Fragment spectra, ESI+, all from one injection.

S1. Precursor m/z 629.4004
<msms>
<peak x="81.0704" rel_int="0.06" assignment="C6H9+"/>
<peak x="84.0813" rel_int="0.16" assignment="C5H10N+"/>
<peak x="102.0917" rel_int="0.96" assignment="C5H12NO+"/>
<peak x="103.0950" rel_int="0.05"/>
<peak x="123.1170" rel_int="0.17"/>
<peak x="128.1070" rel_int="0.06" assignment="C7H14NO+"/>
<peak x="145.0494" rel_int="0.06" assignment="C6H9O4+"/>
<peak x="146.1174" rel_int="0.14" assignment="C7H16NO2+"/>
<peak x="184.1700" rel_int="0.05" assignment="C11H22NO+"/>
<peak x="189.0760" rel_int="0.05" assignment="C8H13O5+"/>
<peak x="202.1073" rel_int="0.16" assignment="C9H16NO4+"/>
<peak x="246.1332" rel_int="0.29" assignment="C11H20NO5+"/>
<peak x="247.1406" rel_int="0.04"/>
<peak x="284.1847" rel_int="0.07"/>
<peak x="302.2017" rel_int="0.05"/>
<peak x="328.2120" rel_int="0.11" assignment="C17H30NO5+"/>
<peak x="385.2692" rel_int="0.10" assignment="C20H37N2O5+"/>
<peak x="629.4005" rel_int="1.00" assignment="C32H57N2O10+ precursor"/>
</msms>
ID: Ion formula probably C32H57N2O10+. It comes off at 2.0 min.
Chance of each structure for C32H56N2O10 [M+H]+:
- 14% CC1(C)CC(OC(=O)CCC(=O)OCCOC(=O)CCC(=O)OC2CC(C)(C)N(CCO)C(C)(C)C2)CC(C)(C)N1CCO (in silico)
- 86% none of these

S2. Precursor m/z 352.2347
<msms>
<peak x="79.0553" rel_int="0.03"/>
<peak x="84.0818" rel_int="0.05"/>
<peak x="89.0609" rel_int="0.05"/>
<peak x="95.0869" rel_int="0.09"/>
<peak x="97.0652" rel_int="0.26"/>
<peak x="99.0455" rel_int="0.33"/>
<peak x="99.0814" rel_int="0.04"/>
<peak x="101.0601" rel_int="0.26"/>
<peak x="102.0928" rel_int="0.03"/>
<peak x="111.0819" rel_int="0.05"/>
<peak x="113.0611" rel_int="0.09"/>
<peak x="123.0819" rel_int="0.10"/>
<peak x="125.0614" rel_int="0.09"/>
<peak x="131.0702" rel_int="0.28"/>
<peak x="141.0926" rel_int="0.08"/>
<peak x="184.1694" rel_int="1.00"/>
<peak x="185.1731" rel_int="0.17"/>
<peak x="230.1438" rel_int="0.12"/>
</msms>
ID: By mass alone: 131.0702 C6H11O3+, 101.0601 C5H9O2+, 97.0652 C6H9O+. It comes off at 2.0 min.

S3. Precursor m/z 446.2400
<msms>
<peak x="81.0705" rel_int="0.06" assignment="C6H9+"/>
<peak x="84.0813" rel_int="0.04" assignment="C5H10N+"/>
<peak x="102.0917" rel_int="1.00" assignment="C5H12NO+"/>
<peak x="103.0950" rel_int="0.06"/>
<peak x="123.1170" rel_int="0.18"/>
<peak x="128.1071" rel_int="0.05" assignment="C7H14NO+"/>
<peak x="145.0494" rel_int="0.08" assignment="C6H9O4+"/>
<peak x="184.1694" rel_int="0.03"/>
<peak x="246.1336" rel_int="0.02"/>
<peak x="265.1430" rel_int="0.06"/>
<peak x="266.1472" rel_int="0.05"/>
<peak x="446.2381" rel_int="0.45" assignment="C21H36NO9+ precursor"/>
</msms>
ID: Ion formula probably C21H36NO9+. It comes off at 2.2 min.
Chance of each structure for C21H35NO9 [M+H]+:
- 21% CC1(C)CC(OC(=O)CCC(=O)OCCOC(=O)CCC(=O)O)CC(C)(C)N1CCO (in silico)
- 79% none of these

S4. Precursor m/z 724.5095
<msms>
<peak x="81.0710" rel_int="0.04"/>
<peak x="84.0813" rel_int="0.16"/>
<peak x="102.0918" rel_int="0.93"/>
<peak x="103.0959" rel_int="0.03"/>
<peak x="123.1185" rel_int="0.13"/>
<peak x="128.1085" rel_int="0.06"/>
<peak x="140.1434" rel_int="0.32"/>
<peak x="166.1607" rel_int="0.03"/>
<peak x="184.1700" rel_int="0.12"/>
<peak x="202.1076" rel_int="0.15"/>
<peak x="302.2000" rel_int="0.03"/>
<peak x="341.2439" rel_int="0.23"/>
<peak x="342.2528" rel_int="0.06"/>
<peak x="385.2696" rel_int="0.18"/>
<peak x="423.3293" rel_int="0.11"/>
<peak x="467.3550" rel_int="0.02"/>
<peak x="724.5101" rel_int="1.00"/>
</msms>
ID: By mass alone: 140.1434 C9H18N+, 102.0918 C5H12NO+, 84.0813 C5H10N+. Possible markers: 84.0813 (lysine or pipecolate immonium). It comes off at 2.2 min.

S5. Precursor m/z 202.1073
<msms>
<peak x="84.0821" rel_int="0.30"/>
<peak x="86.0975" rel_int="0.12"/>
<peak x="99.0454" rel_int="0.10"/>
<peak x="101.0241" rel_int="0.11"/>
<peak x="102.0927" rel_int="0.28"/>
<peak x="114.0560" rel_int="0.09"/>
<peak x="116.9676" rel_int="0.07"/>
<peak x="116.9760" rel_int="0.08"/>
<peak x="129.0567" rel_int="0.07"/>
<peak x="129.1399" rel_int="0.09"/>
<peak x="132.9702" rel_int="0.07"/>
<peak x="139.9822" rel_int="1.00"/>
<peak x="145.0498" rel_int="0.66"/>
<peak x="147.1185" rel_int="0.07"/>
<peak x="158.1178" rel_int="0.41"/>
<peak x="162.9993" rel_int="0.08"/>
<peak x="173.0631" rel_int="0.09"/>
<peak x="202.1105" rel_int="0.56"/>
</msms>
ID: Losses from the precursor: CO2 to 158.1178. By mass alone: 158.1178 C8H16NO2+, 145.0498 C6H9O4+, 101.0241 C4H5O3+. It comes off at 2.2 min.

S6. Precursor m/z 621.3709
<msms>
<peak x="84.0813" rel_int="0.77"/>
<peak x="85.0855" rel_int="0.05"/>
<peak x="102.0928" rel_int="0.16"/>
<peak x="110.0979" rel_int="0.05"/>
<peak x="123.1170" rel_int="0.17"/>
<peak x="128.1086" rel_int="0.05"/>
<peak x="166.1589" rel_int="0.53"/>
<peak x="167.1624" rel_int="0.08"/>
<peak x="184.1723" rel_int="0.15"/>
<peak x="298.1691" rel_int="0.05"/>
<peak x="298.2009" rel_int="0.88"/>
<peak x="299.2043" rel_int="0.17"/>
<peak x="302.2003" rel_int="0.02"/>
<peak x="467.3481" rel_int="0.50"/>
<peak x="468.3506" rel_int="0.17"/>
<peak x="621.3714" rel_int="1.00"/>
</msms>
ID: By mass alone: 166.1589 C11H20N+, 84.0813 C5H10N+. Possible markers: 84.0813 (lysine or pipecolate immonium). It comes off at 2.2 min.

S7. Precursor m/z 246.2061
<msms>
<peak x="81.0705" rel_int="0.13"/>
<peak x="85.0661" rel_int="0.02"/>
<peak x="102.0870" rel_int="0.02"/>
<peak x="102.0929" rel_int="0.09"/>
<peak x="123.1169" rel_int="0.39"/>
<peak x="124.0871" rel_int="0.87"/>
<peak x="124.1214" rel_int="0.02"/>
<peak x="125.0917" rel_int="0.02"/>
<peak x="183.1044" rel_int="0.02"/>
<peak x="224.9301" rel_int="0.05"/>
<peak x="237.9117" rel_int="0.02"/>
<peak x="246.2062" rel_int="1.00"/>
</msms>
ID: No annotation. It comes off at 2.2 min.

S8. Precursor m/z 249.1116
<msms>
<peak x="129.0700" rel_int="0.06" assignment="C10H9+"/>
<peak x="131.0854" rel_int="0.08" assignment="C10H11+"/>
<peak x="145.0667" rel_int="0.03"/>
<peak x="157.0646" rel_int="0.04" assignment="C11H9O+"/>
<peak x="159.0825" rel_int="0.19"/>
<peak x="160.0860" rel_int="0.02"/>
<peak x="161.0959" rel_int="0.06" assignment="C11H13O+"/>
<peak x="171.0825" rel_int="0.05"/>
<peak x="187.0752" rel_int="0.17" assignment="C12H11O2+"/>
<peak x="188.0820" rel_int="0.02"/>
<peak x="189.0910" rel_int="0.10" assignment="C12H13O2+"/>
<peak x="191.0685" rel_int="0.02"/>
<peak x="204.0778" rel_int="0.08" assignment="C12H12O3+•"/>
<peak x="216.0779" rel_int="0.03" assignment="C13H12O3+•"/>
<peak x="219.1007" rel_int="0.02"/>
<peak x="221.1167" rel_int="0.03"/>
<peak x="231.1016" rel_int="0.05" assignment="C14H15O3+"/>
<peak x="249.1117" rel_int="1.00" assignment="C14H17O4+ precursor"/>
</msms>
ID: Ion formula C14H17O4+; adduct and structure open. It comes off at 2.3 min.

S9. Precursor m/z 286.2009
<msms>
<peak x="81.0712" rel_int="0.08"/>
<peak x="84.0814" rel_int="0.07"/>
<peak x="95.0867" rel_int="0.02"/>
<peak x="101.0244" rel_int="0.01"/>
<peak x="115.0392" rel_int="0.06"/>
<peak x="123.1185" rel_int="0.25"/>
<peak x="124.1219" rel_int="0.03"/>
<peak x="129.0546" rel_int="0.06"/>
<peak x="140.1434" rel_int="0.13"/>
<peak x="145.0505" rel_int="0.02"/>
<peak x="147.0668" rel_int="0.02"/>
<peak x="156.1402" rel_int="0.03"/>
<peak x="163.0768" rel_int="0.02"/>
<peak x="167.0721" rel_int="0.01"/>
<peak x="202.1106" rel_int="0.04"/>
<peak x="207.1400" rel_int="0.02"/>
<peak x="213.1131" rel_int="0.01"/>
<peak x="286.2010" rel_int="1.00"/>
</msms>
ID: Ion formula probably C15H28NO4+. This ion alone may not settle the call. It comes off at 2.3 min.

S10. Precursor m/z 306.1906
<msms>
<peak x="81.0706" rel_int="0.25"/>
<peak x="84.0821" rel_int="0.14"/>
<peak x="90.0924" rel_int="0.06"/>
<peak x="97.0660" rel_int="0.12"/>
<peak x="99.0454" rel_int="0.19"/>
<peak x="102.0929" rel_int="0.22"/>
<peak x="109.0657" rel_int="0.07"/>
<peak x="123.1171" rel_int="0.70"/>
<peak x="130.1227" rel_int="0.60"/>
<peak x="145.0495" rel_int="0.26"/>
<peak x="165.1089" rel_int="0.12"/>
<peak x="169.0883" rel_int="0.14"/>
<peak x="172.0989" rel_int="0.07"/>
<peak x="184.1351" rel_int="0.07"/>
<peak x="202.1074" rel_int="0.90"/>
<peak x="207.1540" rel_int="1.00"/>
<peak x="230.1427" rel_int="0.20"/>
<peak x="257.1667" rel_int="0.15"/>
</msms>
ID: By mass alone: 130.1227 C7H16NO+, 81.0706 C6H9+. It comes off at 2.3 min.

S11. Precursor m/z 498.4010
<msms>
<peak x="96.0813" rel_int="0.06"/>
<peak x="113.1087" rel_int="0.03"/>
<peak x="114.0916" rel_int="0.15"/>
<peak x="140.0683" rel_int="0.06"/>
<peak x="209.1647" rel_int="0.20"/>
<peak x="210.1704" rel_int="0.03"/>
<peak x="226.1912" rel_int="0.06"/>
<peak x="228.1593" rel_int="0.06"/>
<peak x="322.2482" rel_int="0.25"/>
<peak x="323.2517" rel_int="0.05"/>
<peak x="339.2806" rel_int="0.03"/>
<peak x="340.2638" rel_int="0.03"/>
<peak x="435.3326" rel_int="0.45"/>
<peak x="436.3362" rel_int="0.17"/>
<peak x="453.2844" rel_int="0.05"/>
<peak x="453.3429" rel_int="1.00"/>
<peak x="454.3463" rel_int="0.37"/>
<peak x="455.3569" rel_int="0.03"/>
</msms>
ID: By mass alone: 114.0916 C6H12NO+, 96.0813 C6H10N+. It comes off at 2.4 min.

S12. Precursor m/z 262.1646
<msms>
<peak x="81.0706" rel_int="0.47" assignment="C6H9+"/>
<peak x="84.0823" rel_int="0.08"/>
<peak x="90.9778" rel_int="0.12"/>
<peak x="95.0867" rel_int="0.07" assignment="C7H11+"/>
<peak x="102.0917" rel_int="1.00" assignment="C5H12NO+"/>
<peak x="116.0537" rel_int="0.07"/>
<peak x="123.1185" rel_int="0.67"/>
<peak x="128.1088" rel_int="0.07"/>
<peak x="143.0962" rel_int="0.10"/>
<peak x="145.0514" rel_int="0.25"/>
<peak x="173.0822" rel_int="0.07" assignment="C8H13O4+"/>
<peak x="175.0292" rel_int="0.05"/>
<peak x="193.1387" rel_int="0.44"/>
<peak x="202.1080" rel_int="0.50" assignment="C9H16NO4+"/>
<peak x="203.1124" rel_int="0.08"/>
<peak x="205.0858" rel_int="0.20"/>
<peak x="241.0586" rel_int="0.08"/>
<peak x="262.1674" rel_int="0.06" assignment="C12H24NO5+ precursor"/>
</msms>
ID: Ion formula probably C12H24NO5+. This spectrum alone may not be enough to confirm it. It comes off at 2.4 min.

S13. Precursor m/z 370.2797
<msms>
<peak x="75.0447" rel_int="0.54" assignment="C3H7O2+"/>
<peak x="84.0818" rel_int="0.12"/>
<peak x="97.0662" rel_int="0.18"/>
<peak x="99.0806" rel_int="0.22" assignment="C6H11O+"/>
<peak x="102.0928" rel_int="0.18"/>
<peak x="113.0611" rel_int="0.18"/>
<peak x="115.0756" rel_int="0.65" assignment="C6H11O2+"/>
<peak x="117.0923" rel_int="0.18" assignment="C6H13O2+"/>
<peak x="123.1182" rel_int="0.20"/>
<peak x="133.0860" rel_int="1.00" assignment="C6H13O3+"/>
<peak x="143.0958" rel_int="0.21"/>
<peak x="173.1171" rel_int="0.35" assignment="C9H17O3+"/>
<peak x="191.1277" rel_int="0.46" assignment="C9H19O4+"/>
<peak x="193.1412" rel_int="0.19"/>
<peak x="202.1100" rel_int="0.16"/>
<peak x="234.1804" rel_int="0.12"/>
<peak x="325.2216" rel_int="0.98"/>
<peak x="326.2255" rel_int="0.26"/>
</msms>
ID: C17H40NO7+; most likely C17H36O7 as [M+NH4]+. No structure assigned. It comes off at 2.4 min.

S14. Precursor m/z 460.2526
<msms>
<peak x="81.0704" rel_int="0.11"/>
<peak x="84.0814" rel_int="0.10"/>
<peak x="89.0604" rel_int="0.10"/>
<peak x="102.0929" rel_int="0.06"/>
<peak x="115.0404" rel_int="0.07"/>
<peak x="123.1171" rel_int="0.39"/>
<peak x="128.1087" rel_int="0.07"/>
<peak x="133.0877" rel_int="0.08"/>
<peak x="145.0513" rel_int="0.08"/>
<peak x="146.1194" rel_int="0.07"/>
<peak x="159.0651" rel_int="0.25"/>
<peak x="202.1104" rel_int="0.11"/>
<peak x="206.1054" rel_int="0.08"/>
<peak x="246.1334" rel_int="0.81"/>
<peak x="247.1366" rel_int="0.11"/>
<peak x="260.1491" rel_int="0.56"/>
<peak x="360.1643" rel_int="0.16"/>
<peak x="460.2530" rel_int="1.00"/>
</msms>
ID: By mass alone: 145.0513 C7H5N4+, 89.0604 C4H9O2+, 84.0814 C5H10N+, 81.0704 C6H9+. It comes off at 2.5 min.

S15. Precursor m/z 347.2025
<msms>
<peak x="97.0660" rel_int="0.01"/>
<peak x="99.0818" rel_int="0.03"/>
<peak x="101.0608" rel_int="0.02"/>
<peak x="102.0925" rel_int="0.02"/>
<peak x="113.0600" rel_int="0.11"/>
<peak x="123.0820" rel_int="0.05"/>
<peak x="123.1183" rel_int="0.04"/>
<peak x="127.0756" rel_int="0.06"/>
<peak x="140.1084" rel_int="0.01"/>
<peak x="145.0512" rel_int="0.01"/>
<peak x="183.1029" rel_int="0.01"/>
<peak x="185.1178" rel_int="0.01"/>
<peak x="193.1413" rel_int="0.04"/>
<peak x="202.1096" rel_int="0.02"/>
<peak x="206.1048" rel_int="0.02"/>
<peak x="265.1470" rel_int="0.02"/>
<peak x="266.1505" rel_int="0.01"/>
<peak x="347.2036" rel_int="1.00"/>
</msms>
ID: By mass alone: 145.0512 C7H5N4+, 127.0756 C7H11O2+, 113.0600 C6H9O2+. It comes off at 2.5 min.

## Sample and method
Species: Homo sapiens
Instrument: Q Exactive
Preparation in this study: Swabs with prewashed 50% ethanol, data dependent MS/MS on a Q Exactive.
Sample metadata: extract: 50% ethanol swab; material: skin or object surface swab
Dataset: MS Group 4 Person 4.1 through 4.4
